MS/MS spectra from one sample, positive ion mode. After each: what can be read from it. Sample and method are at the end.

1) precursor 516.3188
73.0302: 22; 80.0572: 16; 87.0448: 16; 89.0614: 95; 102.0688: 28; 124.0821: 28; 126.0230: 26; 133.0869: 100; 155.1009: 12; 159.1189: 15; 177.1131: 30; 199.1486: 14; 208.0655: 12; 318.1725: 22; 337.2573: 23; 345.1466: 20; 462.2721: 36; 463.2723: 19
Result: Ion formula probably C26H46NO9+. This scan alone may not settle the call. (p = 0.69). Observed at 238 s.
Annotated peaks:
  463.2723 C26H39O7+
  462.2721 C22H40NO9+
  199.1486 C15H19+
  177.1131 C8H17O4+
  159.1189 C12H15+
  133.0869 C6H13O3+
  89.0614 C4H9O2+
  87.0448 C4H7O2+
  73.0302 C3H5O2+

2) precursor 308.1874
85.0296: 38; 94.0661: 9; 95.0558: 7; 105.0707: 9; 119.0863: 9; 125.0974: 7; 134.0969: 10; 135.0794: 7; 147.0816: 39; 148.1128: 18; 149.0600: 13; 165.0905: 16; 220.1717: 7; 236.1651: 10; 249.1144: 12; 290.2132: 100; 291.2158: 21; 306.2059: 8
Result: Ion formula probably C17H26NO4+. (p = 0.54). Observed at 242 s.
Annotated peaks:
  249.1144 C14H17O4+
  236.1651 C14H22NO2+
  220.1717 C14H22NO+
  165.0905 C10H13O2+
  149.0600 C9H9O2+
  148.1128 C10H14N+
  147.0816 C10H11O+
  135.0794 C9H11O+
  134.0969 C9H12N+
  125.0974 C8H13O+
  119.0863 C9H11+
  105.0707 C8H9+
  94.0661 C6H8N+
  85.0296 C4H5O2+

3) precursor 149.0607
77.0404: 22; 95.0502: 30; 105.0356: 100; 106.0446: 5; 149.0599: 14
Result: Ion formula probably C9H9O2+. This scan alone may not settle the call. (p = 0.72). Observed at 242 s.
Structure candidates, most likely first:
  2-Hydroxyethyl benzoate, O=C(OCCO)c1ccccc1 as [M+H-H2O]+ 0.15
  Vinyl benzoate, C=COC(=O)c1ccccc1 as [M+H]+ 0.10
  other 0.75
Annotated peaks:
  149.0599 C9H9O2+ precursor
  105.0356 C7H5O+
  95.0502 C6H7O+
  77.0404 C6H5+

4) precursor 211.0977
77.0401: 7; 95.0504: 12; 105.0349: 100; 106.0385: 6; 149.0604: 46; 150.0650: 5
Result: [M+H]+ of C11H14O4, probably 2-(2-Hydroxyethoxy)ethyl benzoate, O=C(OCCOCCO)c1ccccc1. (p = 0.75). Observed at 251 s.
Structure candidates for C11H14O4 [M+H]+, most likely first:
  2-(2-Hydroxyethoxy)ethyl benzoate, O=C(OCCOCCO)c1ccccc1 0.75
  other 0.25
Annotated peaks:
  149.0604 C9H9O2+ (*CCOC(=O)c1ccccc1)
  105.0349 C7H5O+ benzoyl
  95.0504 C6H7O+
  77.0401 C6H5+ phenyl

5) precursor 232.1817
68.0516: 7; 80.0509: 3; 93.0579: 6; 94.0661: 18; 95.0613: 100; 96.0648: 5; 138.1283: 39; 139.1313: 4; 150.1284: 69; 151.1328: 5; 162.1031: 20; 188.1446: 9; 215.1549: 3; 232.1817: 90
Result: Ion C14H22N3+, likely [M+H]+ of C14H21N3; structure open. (p = 0.88). Observed at 260 s.
Annotated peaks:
  232.1817 C14H22N3+ precursor
  188.1446 C13H18N+
  162.1031 C9H12N3+
  150.1284 C10H16N+
  138.1283 C9H16N+
  95.0613 C5H7N2+
  94.0661 C6H8N+

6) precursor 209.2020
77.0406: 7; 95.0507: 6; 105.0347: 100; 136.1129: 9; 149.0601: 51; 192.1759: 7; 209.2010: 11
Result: Ion formula C13H25N2+; adduct and structure open. This scan alone may not settle the call. Some main peaks are unassigned, so the spectrum may be mixed. Observed at 261 s.

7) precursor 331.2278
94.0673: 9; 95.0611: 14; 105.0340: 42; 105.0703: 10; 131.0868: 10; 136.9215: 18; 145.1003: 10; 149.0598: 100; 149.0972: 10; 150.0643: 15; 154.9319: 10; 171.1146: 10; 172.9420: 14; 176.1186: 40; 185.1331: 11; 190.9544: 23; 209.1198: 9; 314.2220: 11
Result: Ion formula probably C21H31O3+. (p = 0.84). Observed at 264 s.
Structure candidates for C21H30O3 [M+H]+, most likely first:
  Bezisterim, C#CC1(O)CCC2C3C(O)C=C4CC(O)CCC4(C)C3CCC21C 0.19
  Dehydroepiandrosterone acetate, CC(=O)OC1CCC2(C)C(=CCC3C4CCC(=O)C4(C)CCC32)C1 0.07
  CC12CCC(O)CC1=CCC1C2CCC2(C)C1CC1CC(=O)OC12 0.07
  other 0.67
Annotated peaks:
  209.1198 C12H17O3+
  185.1331 C14H17+
  149.0972 C10H13O+
  149.0598 C9H9O2+
  145.1003 C11H13+
  131.0868 C10H11+
  105.0703 C8H9+
  105.0340 C7H5O+

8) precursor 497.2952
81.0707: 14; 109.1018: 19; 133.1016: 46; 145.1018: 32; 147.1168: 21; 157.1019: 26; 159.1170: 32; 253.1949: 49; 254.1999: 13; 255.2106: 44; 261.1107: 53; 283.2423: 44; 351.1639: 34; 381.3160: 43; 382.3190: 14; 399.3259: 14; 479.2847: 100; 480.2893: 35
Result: Ion formula C27H45O6S+; adduct and structure open. This scan alone may not settle the call. (p = 0.92). Observed at 266 s.
Annotated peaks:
  479.2847 C27H43O5S+
  399.3259 C27H43O2+
  381.3160 C24H45OS+
  351.1639 C19H27O4S+
  283.2423 C21H31+
  261.1107 C15H17O4+
  255.2106 C19H27+
  253.1949 C19H25+
  159.1170 C12H15+
  157.1019 C12H13+
  147.1168 C11H15+
  145.1018 C11H13+
  133.1016 C10H13+
  109.1018 C8H13+
  81.0707 C6H9+

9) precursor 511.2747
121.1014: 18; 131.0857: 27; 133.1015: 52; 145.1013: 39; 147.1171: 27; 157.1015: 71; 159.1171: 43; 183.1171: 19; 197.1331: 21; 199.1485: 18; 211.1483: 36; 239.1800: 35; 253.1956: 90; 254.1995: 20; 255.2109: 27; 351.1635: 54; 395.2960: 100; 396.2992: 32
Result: Ion formula probably C27H43O7S+. This scan alone may not settle the call. (p = 0.63). Observed at 267 s.
Annotated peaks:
  395.2960 C24H43O2S+
  351.1635 C19H27O4S+
  255.2109 C19H27+
  253.1956 C19H25+
  239.1800 C18H23+
  211.1483 C16H19+
  199.1485 C15H19+
  197.1331 C15H17+
  183.1171 C14H15+
  159.1171 C12H15+
  157.1015 C12H13+
  147.1171 C11H15+
  145.1013 C11H13+
  133.1015 C10H13+
  131.0857 C10H11+
  121.1014 C9H13+

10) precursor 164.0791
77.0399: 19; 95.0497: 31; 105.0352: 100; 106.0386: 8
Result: Ion formula C10H11O2+; adduct and structure open. What was isolated is the M+1 isotope of that ion. (p = 0.97). Observed at 267 s.

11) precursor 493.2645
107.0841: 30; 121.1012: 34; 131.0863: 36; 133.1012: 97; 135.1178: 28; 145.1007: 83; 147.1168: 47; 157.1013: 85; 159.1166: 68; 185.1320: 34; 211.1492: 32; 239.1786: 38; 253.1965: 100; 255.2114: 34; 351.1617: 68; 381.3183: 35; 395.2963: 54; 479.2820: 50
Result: Ion formula probably C27H41O6S+. Another ion of the same compound would help confirm this. (p = 0.57). Observed at 268 s.
Annotated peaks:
  395.2963 C27H39O2+
  351.1617 C19H27O4S+
  255.2114 C19H27+
  239.1786 C18H23+
  211.1492 C16H19+
  185.1320 C14H17+
  159.1166 C12H15+
  157.1013 C12H13+
  147.1168 C11H15+
  145.1007 C11H13+
  135.1178 C10H15+
  133.1012 C10H13+
  131.0863 C10H11+
  121.1012 C9H13+
  107.0841 C8H11+

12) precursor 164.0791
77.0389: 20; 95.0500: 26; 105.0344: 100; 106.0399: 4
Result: Ion formula C10H11O2+; adduct and structure open. What was isolated is the M+1 isotope of that ion. (p = 0.97). Observed at 269 s.

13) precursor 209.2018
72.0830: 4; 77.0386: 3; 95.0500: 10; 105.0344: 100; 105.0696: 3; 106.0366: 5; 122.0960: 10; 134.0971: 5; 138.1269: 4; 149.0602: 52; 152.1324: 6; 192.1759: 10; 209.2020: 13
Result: Ion formula C13H25N2+; adduct and structure open. This scan alone may not settle the call. Some main peaks are unassigned, so the spectrum may be mixed. Observed at 270 s.

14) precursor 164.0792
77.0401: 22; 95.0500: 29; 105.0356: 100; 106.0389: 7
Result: Ion C10H11O2+, likely [M+H]+ of C10H10O2; structure open. What was isolated is the M+1 isotope of that ion. (p = 0.89). Observed at 273 s.

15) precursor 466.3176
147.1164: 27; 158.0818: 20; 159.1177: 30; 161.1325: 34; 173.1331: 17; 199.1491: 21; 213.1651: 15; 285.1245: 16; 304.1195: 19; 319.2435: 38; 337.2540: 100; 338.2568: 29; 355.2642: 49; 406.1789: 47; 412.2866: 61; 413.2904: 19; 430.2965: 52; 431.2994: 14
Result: Likely glycohyocholic acid, CC(CCC(=O)NCC(=O)O)C1CCC2C3C(O)C(O)C4CC(O)CCC4(C)C3CCC12C or a close isomer (C26H43NO6, [M+H]+). (p = 0.90). Observed at 276 s.
Structure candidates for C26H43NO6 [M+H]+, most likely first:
  glycohyocholic acid, CC(CCC(=O)NCC(=O)O)C1CCC2C3C(O)C(O)C4CC(O)CCC4(C)C3CCC12C 0.24
  CC(CCC(=O)NCC(=O)O)C1CCC2C3(O)CCC4CC(O)CCC4(C)C3CC(O)C12C 0.05
  CC(CCC(=O)NCC(=O)O)C1CCC2C3CC(O)C4(O)CC(O)CCC4(C)C3CCC12C 0.04
  other 0.67
Annotated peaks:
  430.2965 C26H40NO4+
  412.2866 C26H38NO3+
  355.2642 C24H35O2+
  337.2540 C24H33O+
  319.2435 C24H31+
  213.1651 C16H21+
  199.1491 C15H19+
  173.1331 C13H17+
  161.1325 C12H17+
  159.1177 C12H15+
  158.0818 C7H12NO3+
  147.1164 C11H15+

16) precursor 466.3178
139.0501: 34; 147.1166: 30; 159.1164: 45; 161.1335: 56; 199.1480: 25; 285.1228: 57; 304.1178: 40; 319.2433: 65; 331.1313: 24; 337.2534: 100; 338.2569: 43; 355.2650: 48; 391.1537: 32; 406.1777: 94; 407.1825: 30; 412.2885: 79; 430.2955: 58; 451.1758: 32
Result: Likely glycohyocholic acid, CC(CCC(=O)NCC(=O)O)C1CCC2C3C(O)C(O)C4CC(O)CCC4(C)C3CCC12C or a close isomer (C26H43NO6, [M+H]+). Likely class: Steroids and steroid derivatives. (p = 0.87). Observed at 277 s.
Structure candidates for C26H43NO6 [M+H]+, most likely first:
  glycohyocholic acid, CC(CCC(=O)NCC(=O)O)C1CCC2C3C(O)C(O)C4CC(O)CCC4(C)C3CCC12C 0.23
  CC(CCC(=O)NCC(=O)O)C1CCC2C3(O)CCC4CC(O)CCC4(C)C3CC(O)C12C 0.05
  CC(CCC(=O)NCC(=O)O)C1CCC2C3CC(O)C4(O)CC(O)CCC4(C)C3CCC12C 0.04
  other 0.68
Annotated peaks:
  430.2955 C26H40NO4+
  412.2885 C26H38NO3+
  355.2650 C24H35O2+
  337.2534 C24H33O+
  319.2433 C24H31+
  199.1480 C15H19+
  161.1335 C12H17+
  159.1164 C12H15+
  147.1166 C11H15+

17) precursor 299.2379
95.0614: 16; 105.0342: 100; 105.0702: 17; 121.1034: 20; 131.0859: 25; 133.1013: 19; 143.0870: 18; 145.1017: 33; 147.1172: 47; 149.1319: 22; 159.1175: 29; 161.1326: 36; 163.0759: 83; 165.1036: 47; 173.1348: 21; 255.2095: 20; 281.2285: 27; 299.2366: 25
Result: Ion formula probably C21H31O+. This scan alone may not settle the call. (p = 0.69). Observed at 279 s.
Structure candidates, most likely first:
  CC(=O)C1(O)CCC2C3CCC4CC(O)CCC4(C)C3CCC21C as [M+H-2H2O]+ 0.14
  5beta-pregnan-3,20-dione, CC(=O)C1CCC2C3CCC4CC(=O)CCC4(C)C3CCC12C as [M+H-H2O]+ 0.13
  CC(=O)C1(O)CCC2C3CCC4CCC=CC4(C)C3CCC21C as [M+H-H2O]+ 0.06
  other 0.67
Annotated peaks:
  299.2366 C21H31O+ precursor
  281.2285 C21H29+
  255.2095 C19H27+
  173.1348 C13H17+
  161.1326 C12H17+
  159.1175 C12H15+
  149.1319 C11H17+
  147.1172 C11H15+
  145.1017 C11H13+
  143.0870 C11H11+
  133.1013 C10H13+
  131.0859 C10H11+
  121.1034 C9H13+
  105.0702 C8H9+
  105.0342 C7H5O+

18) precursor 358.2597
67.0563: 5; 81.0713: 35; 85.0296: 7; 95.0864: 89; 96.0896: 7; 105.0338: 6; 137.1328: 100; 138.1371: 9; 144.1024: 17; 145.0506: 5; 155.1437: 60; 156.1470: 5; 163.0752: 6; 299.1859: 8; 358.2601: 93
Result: Ion C19H36NO5+, likely [M+H]+ of C19H35NO5; structure open. (p = 0.79). Observed at 280 s.
Annotated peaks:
  358.2601 C19H36NO5+ precursor
  299.1859 C16H27O5+
  163.0752 C10H11O2+
  155.1437 C10H19O+
  145.0506 C6H9O4+
  144.1024 C7H14NO2+
  137.1328 C10H17+
  105.0338 C7H5O+
  95.0864 C7H11+
  85.0296 C4H5O2+
  81.0713 C6H9+
  67.0563 C5H7+

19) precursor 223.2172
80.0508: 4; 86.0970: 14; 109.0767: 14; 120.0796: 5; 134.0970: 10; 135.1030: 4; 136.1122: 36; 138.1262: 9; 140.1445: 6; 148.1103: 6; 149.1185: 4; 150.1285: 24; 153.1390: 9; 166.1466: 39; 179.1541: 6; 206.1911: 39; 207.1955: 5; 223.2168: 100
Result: Ion C14H27N2+, likely [M+H]+ of C14H26N2; structure open. (p = 0.79). Observed at 283 s.
Annotated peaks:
  223.2168 C14H27N2+ precursor
  206.1911 C14H24N+
  179.1541 C11H19N2+
  153.1390 C9H17N2+
  150.1285 C10H16N+
  140.1445 C9H18N+
  138.1262 C9H16N+
  136.1122 C9H14N+
  120.0796 C8H10N+
  109.0767 C6H9N2+
  86.0970 C5H12N+
  80.0508 C5H6N+

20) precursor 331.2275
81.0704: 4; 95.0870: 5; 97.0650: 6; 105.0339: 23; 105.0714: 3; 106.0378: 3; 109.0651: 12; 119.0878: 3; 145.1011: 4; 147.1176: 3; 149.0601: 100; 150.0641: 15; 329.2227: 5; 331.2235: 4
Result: [M+H]+ of C21H30O3; a weak lead is hydroxyprogesterone, CC(=O)C1(O)CCC2C3CCC4=CC(=O)CCC4(C)C3CCC21C or something close to it. This scan alone may not settle the call. (p = 0.55). Observed at 284 s.
Structure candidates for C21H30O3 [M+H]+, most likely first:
  hydroxyprogesterone, CC(=O)C1(O)CCC2C3CCC4=CC(=O)CCC4(C)C3CCC21C 0.27
  16alpha-hydroxyprogesterone, CC(=O)C1C(O)CC2C3CCC4=CC(=O)CCC4(C)C3CCC21C 0.20
  CC(=O)C1CCC2(O)C3CCC4=CC(=O)CCC4(C)C3CCC12C 0.05
  15beta-Hydroxyprogesterone, CC(=O)C1CC(O)C2C3CCC4=CC(=O)CCC4(C)C3CCC12C 0.04
  12b-hydroxy-pregn-4-en-3,20-dione, CC(=O)C1CCC2C3CCC4=CC(=O)CCC4(C)C3CC(O)C12C 0.04
  other 0.40
Annotated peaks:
  149.0601 C9H9O2+
  109.0651 C7H9O+
  105.0339 C7H5O+
  97.0650 C6H9O+
  95.0870 C7H11+

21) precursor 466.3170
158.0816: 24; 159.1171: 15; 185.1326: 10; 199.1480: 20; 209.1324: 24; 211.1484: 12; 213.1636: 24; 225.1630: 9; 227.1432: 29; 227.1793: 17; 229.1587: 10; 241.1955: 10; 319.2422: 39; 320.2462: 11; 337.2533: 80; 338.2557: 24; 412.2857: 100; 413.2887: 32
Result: [M+H]+ of C26H43NO6, probably glycocholic acid, CC(CCC(=O)NCC(=O)O)C1CCC2C3C(O)CC4CC(O)CCC4(C)C3CC(O)C12C. Likely class: Steroids and steroid derivatives. (p = 0.88). Observed at 286 s.
Structure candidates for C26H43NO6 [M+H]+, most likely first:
  glycocholic acid, CC(CCC(=O)NCC(=O)O)C1CCC2C3C(O)CC4CC(O)CCC4(C)C3CC(O)C12C 0.88
  other 0.12
Annotated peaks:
  412.2857 C26H38NO3+
  337.2533 C24H33O+
  319.2422 C24H31+
  241.1955 C18H25+
  229.1587 C16H21O+
  227.1793 C17H23+
  227.1432 C16H19O+
  225.1630 C17H21+
  213.1636 C16H21+
  211.1484 C16H19+
  209.1324 C16H17+
  199.1480 C15H19+
  185.1326 C14H17+
  159.1171 C12H15+
  158.0816 C7H12NO3+ (*C(C)CCC(=O)NCC(=O)O)

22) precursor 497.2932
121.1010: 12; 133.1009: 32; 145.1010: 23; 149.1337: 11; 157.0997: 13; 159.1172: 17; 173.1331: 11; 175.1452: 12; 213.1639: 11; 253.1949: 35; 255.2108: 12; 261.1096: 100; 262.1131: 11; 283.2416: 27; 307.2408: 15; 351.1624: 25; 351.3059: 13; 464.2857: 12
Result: Ion formula C27H45O6S+; adduct and structure open. This scan alone may not settle the call. (p = 0.92). Observed at 297 s.
Annotated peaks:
  351.1624 C19H27O4S+
  283.2416 C21H31+
  255.2108 C19H27+
  253.1949 C19H25+
  213.1639 C16H21+
  173.1331 C13H17+
  159.1172 C12H15+
  157.0997 C12H13+
  149.1337 C11H17+
  145.1010 C11H13+
  133.1009 C10H13+
  121.1010 C9H13+

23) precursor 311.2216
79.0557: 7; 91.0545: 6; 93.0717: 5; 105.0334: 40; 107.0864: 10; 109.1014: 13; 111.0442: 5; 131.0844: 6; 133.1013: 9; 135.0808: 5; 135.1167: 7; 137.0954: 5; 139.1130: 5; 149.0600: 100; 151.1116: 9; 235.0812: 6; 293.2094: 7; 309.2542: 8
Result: Ion formula probably C18H31O4+. (p = 0.72). Observed at 298 s.
Annotated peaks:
  293.2094 C18H29O3+
  151.1116 C10H15O+
  149.0600 C9H9O2+
  139.1130 C9H15O+
  137.0954 C9H13O+
  135.1167 C10H15+
  135.0808 C9H11O+
  133.1013 C10H13+
  131.0844 C10H11+
  111.0442 C6H7O2+
  109.1014 C8H13+
  107.0864 C8H11+
  105.0334 C7H5O+
  93.0717 C7H9+
  91.0545 C7H7+
  79.0557 C6H7+

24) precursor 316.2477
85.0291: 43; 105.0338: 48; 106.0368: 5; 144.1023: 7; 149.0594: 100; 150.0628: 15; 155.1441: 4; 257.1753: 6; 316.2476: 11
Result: Ion formula probably C17H34NO4+. (p = 0.69). Observed at 299 s.
Annotated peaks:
  316.2476 C17H34NO4+ precursor
  257.1753 C14H25O4+
  155.1441 C10H19O+
  149.0594 C9H9O2+
  144.1023 C7H14NO2+
  105.0338 C7H5O+
  85.0291 C4H5O2+

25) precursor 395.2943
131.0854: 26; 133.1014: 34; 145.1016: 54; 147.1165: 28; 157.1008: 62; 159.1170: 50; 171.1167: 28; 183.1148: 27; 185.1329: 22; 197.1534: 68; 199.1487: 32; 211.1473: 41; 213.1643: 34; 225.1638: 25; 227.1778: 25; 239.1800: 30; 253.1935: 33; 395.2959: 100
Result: Ion formula probably C27H39O2+. This scan alone may not settle the call. (p = 0.78). Observed at 302 s.
Annotated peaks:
  395.2959 C27H39O2+ precursor
  253.1935 C19H25+
  239.1800 C18H23+
  227.1778 C17H23+
  225.1638 C17H21+
  213.1643 C16H21+
  211.1473 C16H19+
  199.1487 C15H19+
  197.1534 C12H21O2+
  185.1329 C14H17+
  171.1167 C13H15+
  159.1170 C12H15+
  157.1008 C12H13+
  147.1165 C11H15+
  145.1016 C11H13+
  133.1014 C10H13+
  131.0854 C10H11+

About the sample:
Sample origin: Homo sapiens
Acquired on: maXis
Preparation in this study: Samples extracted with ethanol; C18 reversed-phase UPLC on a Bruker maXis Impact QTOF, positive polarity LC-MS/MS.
Clinical group: healthy late preterm infant
Method: C18 RP-UPLC maXis Impact positive mode
Material: feces
Keywords: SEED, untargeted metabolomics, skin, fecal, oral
